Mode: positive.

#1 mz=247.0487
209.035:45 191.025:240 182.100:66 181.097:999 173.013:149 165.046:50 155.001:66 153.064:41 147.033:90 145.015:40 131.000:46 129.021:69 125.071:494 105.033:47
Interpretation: Ion formula probably C10H12KN2O3+. This ion alone may not settle the call. Some main peaks are unassigned, so the spectrum may be mixed. tR 0.5 min.

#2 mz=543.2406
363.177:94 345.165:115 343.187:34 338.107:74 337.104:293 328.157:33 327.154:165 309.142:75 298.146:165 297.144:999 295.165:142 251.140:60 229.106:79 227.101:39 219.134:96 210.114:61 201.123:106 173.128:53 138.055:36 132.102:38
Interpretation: Candidate ion formulas, none certain: C21H39N2O14+ 0.21. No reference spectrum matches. tR 0.5 min.

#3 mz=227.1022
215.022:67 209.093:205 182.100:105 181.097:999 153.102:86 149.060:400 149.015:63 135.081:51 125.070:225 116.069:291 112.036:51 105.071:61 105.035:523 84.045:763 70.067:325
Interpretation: [M+H]+ of C10H14N2O4; a weak lead is Cyclo(Pro-Glu), O=C(O)CCC1NC(=O)C2CCCN2C1=O or something close to it. (p = 0.51). tR 0.6 min.
Possible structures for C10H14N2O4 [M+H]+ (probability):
- Cyclo(Pro-Glu), O=C(O)CCC1NC(=O)C2CCCN2C1=O: 51%
- CC(C(=O)O)N1CC(=O)N2CCCC2C1=O: 4%
- none of these: 45%
Fragment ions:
- m/z 209.093 C10H13N2O3+ loss of H2O
- m/z 181.097 C9H13N2O2+ loss of CH2O2
- m/z 153.102 C8H13N2O+ loss of C2H2O3
- m/z 149.060 C9H9O2+ loss of CH6N2O2
- m/z 135.081 C9H11O+ loss of CH4N2O3
- m/z 125.070 C6H9N2O+
- m/z 116.069 C5H10NO2+
- m/z 105.071 C8H9+
- m/z 105.035 C7H5O+
- m/z 84.045 C4H6NO+
- m/z 70.067 C4H8N+

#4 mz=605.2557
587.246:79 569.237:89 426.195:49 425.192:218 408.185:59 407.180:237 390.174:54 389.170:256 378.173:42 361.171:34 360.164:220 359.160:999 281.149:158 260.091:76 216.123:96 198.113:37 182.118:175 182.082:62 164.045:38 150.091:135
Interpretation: C26H41N2O14+; most likely C26H40N2O14 as [M+H]+. No structure assigned. (p = 0.81). tR 0.6 min.
Possible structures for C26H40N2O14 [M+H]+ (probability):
- CC(C)C(NCC1(O)OCC(O)C(OC2OC(CO)C(O)C(O)C2O)C1O)C(=O)NC(Cc1ccc(O)cc1)C(=O)O (in silico): 13%
- CC(C)C(NCC(=O)C(O)C(OC1OC(CO)C(O)C(O)C1O)C(O)CO)C(=O)NC(Cc1ccc(O)cc1)C(=O)O (in silico): 4%
- none of these: 83%
Fragment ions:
- m/z 587.246 C26H39N2O13+ loss of H2O
- m/z 569.237 C26H37N2O12+ loss of 2 H2O
- m/z 425.192 C20H29N2O8+
- m/z 281.149 C14H21N2O4+
- m/z 260.091 C14H14NO4+
- m/z 216.123 C10H18NO4+
- m/z 182.118 C10H16NO2+
- m/z 182.082 C9H12NO3+
- m/z 150.091 C9H12NO+

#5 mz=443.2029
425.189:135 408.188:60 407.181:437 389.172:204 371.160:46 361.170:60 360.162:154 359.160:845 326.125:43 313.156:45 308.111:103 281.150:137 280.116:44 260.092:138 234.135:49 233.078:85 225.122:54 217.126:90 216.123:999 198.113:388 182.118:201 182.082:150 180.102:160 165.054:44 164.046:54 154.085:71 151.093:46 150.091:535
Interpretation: C20H31N2O9+; most likely C20H30N2O9 as [M+H]+. No structure assigned. Class: Carboxylic acids and derivatives. (p = 0.84). tR 0.6 min.
Possible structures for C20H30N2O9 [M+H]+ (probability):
- CC(C)C(NCC1(O)OCC(O)C(O)C1O)C(=O)NC(Cc1ccc(O)cc1)C(=O)O: 18%
- CC(C)C(NCC(=O)C(O)C(O)C(O)CO)C(=O)NC(Cc1ccc(O)cc1)C(=O)O (in silico): 10%
- none of these: 72%
Fragment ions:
- m/z 425.189 C20H29N2O8+ loss of H2O
- m/z 407.181 C20H27N2O7+ loss of 2 H2O
- m/z 389.172 C20H25N2O6+ loss of 3 H2O
- m/z 371.160 C20H23N2O5+ loss of H8O4
- m/z 359.160 C19H23N2O5+ loss of CH8O4
- m/z 326.125 C15H20NO7+
- m/z 313.156 C18H21N2O3+
- m/z 281.150 C14H21N2O4+
- m/z 234.135 C10H20NO5+
- m/z 233.078 C8H13N2O6+
- m/z 216.123 C10H18NO4+
- m/z 198.113 C10H16NO3+
- m/z 182.118 C10H16NO2+
- m/z 182.082 C9H12NO3+
- m/z 180.102 C10H14NO2+
- m/z 165.054 C9H9O3+
- m/z 154.085 C8H12NO2+
- m/z 150.091 C9H12NO+

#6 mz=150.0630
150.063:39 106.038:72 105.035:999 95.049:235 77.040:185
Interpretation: The ion is C9H9O2+. What was isolated is the M+1 isotope of that ion. (p = 0.97). tR 0.7 min.

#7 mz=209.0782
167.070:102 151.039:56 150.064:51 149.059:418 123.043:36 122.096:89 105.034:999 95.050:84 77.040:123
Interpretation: Ion formula probably C9H14NaO4+. This scan alone may not settle the call. (p = 0.70). tR 0.9 min.
Fragment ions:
- m/z 105.034 C7H5O+
- m/z 95.050 C6H7O+
- m/z 77.040 C6H5+

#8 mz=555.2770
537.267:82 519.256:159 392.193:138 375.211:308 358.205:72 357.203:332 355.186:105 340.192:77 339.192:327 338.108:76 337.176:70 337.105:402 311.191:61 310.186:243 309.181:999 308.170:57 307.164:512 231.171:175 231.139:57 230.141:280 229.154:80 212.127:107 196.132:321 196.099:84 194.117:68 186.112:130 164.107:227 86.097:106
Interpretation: Ion formula probably C23H43N2O13+. This scan alone may not settle the call. (p = 0.74). tR 0.9 min.
Fragment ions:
- m/z 537.267 C23H41N2O12+ loss of H2O
- m/z 519.256 C23H39N2O11+ loss of 2 H2O
- m/z 392.193 C17H30NO9+
- m/z 375.211 C17H31N2O7+
- m/z 357.203 C17H29N2O6+
- m/z 231.171 C11H23N2O3+
- m/z 231.139 C15H19O2+
- m/z 230.141 C11H20NO4+
- m/z 229.154 C11H21N2O3+
- m/z 212.127 C11H18NO3+
- m/z 196.132 C11H18NO2+
- m/z 196.099 C10H14NO3+
- m/z 194.117 C11H16NO2+
- m/z 186.112 C9H16NO3+
- m/z 164.107 C10H14NO+
- m/z 86.097 C5H12N+

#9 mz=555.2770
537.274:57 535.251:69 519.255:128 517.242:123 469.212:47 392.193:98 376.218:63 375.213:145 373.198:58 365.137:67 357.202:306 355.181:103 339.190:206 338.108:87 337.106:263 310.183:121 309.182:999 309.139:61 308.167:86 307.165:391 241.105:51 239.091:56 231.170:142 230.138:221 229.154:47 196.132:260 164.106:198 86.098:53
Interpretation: Ion formula probably C23H43N2O13+. This scan alone may not settle the call. (p = 0.69). tR 0.9 min.
Fragment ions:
- m/z 519.255 C23H39N2O11+ loss of 2 H2O
- m/z 392.193 C17H30NO9+
- m/z 375.213 C17H31N2O7+
- m/z 357.202 C17H29N2O6+
- m/z 337.106 C8H21N2O12+
- m/z 231.170 C11H23N2O3+
- m/z 230.138 C11H20NO4+
- m/z 229.154 C11H21N2O3+
- m/z 196.132 C11H18NO2+
- m/z 164.106 C10H14NO+
- m/z 86.098 C5H12N+

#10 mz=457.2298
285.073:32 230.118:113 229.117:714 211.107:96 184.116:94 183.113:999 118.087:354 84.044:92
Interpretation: Ion formula probably C20H33N4O8+. (p = 0.79). tR 1.0 min.
Fragment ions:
- m/z 211.107 C10H15N2O3+
- m/z 183.113 C9H15N2O2+
- m/z 118.087 C5H12NO2+
- m/z 84.044 C4H6NO+

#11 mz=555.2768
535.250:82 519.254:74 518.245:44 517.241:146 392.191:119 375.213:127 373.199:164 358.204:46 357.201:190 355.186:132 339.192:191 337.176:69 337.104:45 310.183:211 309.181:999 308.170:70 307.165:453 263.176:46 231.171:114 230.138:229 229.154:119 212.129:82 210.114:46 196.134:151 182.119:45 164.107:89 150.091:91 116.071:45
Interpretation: Precursor loses C6H12O6 to 375.213, C12H20O10 to 231.171. Candidate ion formulas, none certain: C23H43N2O13+ 0.20. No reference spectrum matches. tR 1.1 min.

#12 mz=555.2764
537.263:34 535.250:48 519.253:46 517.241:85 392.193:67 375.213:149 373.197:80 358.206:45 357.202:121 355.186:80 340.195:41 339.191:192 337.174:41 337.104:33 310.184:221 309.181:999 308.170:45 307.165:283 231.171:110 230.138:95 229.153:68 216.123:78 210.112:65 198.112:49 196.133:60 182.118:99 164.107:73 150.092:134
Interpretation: Precursor loses C6H12O6 to 375.213, C12H20O10 to 231.171. Candidate ion formulas, none certain: C23H43N2O13+ 0.20. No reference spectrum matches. tR 1.2 min.

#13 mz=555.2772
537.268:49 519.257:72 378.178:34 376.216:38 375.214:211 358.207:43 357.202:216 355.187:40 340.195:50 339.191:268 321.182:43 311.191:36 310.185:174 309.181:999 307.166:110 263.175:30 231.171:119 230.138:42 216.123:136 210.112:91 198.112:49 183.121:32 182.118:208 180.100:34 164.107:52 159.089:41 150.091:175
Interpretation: Precursor loses C6H12O6 to 375.214, C12H20O10 to 231.171. Candidate ion formulas, none certain: C23H43N2O13+ 0.19. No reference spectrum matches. tR 1.3 min.

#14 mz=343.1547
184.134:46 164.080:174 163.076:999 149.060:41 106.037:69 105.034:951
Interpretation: [M+H]+ of C20H22O5; best candidate, uncertain: Di(propylene glycol) dibenzoate, CC(COCC(C)OC(=O)c1ccccc1)OC(=O)c1ccccc1. (p = 0.60). tR 1.3 min.
Possible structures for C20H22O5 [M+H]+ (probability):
- Di(propylene glycol) dibenzoate, CC(COCC(C)OC(=O)c1ccccc1)OC(=O)c1ccccc1: 60%
- 2-(2-benzoyloxypropoxy)propyl benzoate, CC(COC(=O)c1ccccc1)OCC(C)OC(=O)c1ccccc1: 11%
- 3-(3-benzoyloxypropoxy)propyl benzoate, O=C(OCCCOCCCOC(=O)c1ccccc1)c1ccccc1: 10%
- 2-(1-benzoyloxypropan-2-yloxy)propyl benzoate, CC(COC(=O)c1ccccc1)OC(C)COC(=O)c1ccccc1: 9%
- none of these: 10%
Fragment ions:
- m/z 163.076 C10H11O2+
- m/z 149.060 C9H9O2+
- m/z 105.034 C7H5O+

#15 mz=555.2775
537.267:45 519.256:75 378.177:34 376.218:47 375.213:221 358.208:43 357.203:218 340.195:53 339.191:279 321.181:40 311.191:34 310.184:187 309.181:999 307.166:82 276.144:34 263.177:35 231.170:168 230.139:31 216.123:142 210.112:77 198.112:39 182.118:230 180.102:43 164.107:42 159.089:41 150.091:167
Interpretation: Precursor loses C6H12O6 to 375.213, C12H20O10 to 231.170. Candidate ion formulas, none certain: C23H43N2O13+ 0.17. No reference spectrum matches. tR 1.3 min.

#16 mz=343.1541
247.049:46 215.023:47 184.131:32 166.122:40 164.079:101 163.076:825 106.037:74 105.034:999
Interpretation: [M+H]+ of C20H22O5; best candidate, uncertain: Di(propylene glycol) dibenzoate, CC(COCC(C)OC(=O)c1ccccc1)OC(=O)c1ccccc1. Class: Benzene and substituted derivatives. (p = 0.60). tR 1.3 min.
Possible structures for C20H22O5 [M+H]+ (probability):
- Di(propylene glycol) dibenzoate, CC(COCC(C)OC(=O)c1ccccc1)OC(=O)c1ccccc1: 60%
- 2-(2-benzoyloxypropoxy)propyl benzoate, CC(COC(=O)c1ccccc1)OCC(C)OC(=O)c1ccccc1: 11%
- 3-(3-benzoyloxypropoxy)propyl benzoate, O=C(OCCCOCCCOC(=O)c1ccccc1)c1ccccc1: 10%
- 2-(1-benzoyloxypropan-2-yloxy)propyl benzoate, CC(COC(=O)c1ccccc1)OC(C)COC(=O)c1ccccc1: 9%
- none of these: 10%
Fragment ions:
- m/z 163.076 C10H11O2+
- m/z 105.034 C7H5O+

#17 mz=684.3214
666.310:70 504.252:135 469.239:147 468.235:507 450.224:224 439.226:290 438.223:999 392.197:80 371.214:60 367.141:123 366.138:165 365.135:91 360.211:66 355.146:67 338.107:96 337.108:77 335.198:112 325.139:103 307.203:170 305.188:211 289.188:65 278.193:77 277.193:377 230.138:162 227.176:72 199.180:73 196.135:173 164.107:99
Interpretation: Candidate ion formulas, none certain: C40H46NO9+ 0.19; C28H50N3O16+ 0.16. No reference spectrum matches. tR 1.4 min.

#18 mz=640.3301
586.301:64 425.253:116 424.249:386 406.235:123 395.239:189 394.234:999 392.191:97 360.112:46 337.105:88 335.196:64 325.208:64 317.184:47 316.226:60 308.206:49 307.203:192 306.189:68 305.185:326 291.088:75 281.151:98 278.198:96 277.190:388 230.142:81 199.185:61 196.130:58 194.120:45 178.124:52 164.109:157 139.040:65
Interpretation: Candidate ion formulas, none certain: C32H51NO10P+ 0.41; C39H46NO7+ 0.35. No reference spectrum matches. tR 1.5 min.

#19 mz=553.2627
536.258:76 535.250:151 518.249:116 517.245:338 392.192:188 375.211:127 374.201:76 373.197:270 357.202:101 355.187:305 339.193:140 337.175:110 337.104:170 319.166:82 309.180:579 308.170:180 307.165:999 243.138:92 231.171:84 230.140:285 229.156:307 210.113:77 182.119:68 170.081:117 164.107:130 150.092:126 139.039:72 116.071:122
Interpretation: Ion formula probably C23H41N2O13+. (p = 0.52). tR 1.6 min.
Fragment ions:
- m/z 535.250 C23H39N2O12+ loss of H2O
- m/z 517.245 C23H37N2O11+ loss of 2 H2O
- m/z 392.192 C17H30NO9+
- m/z 375.211 C17H31N2O7+
- m/z 373.197 C17H29N2O7+
- m/z 357.202 C17H29N2O6+
- m/z 355.187 C17H27N2O6+
- m/z 309.180 C16H25N2O4+
- m/z 243.138 C16H19O2+
- m/z 231.171 C11H23N2O3+
- m/z 230.140 C11H20NO4+
- m/z 229.156 C11H21N2O3+
- m/z 210.113 C11H16NO3+
- m/z 182.119 C10H16NO2+
- m/z 170.081 C8H12NO3+
- m/z 164.107 C10H14NO+
- m/z 150.092 C9H12NO+
- m/z 139.039 C7H7O3+
- m/z 116.071 C5H10NO2+

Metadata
Organism: Homo sapiens
Instrument: maXis
Preparation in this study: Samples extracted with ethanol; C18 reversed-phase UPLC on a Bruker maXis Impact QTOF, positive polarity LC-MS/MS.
Method: C18 RP-UPLC maXis Impact positive mode
Material: feces
Clinical group: healthy late preterm infant
Keywords: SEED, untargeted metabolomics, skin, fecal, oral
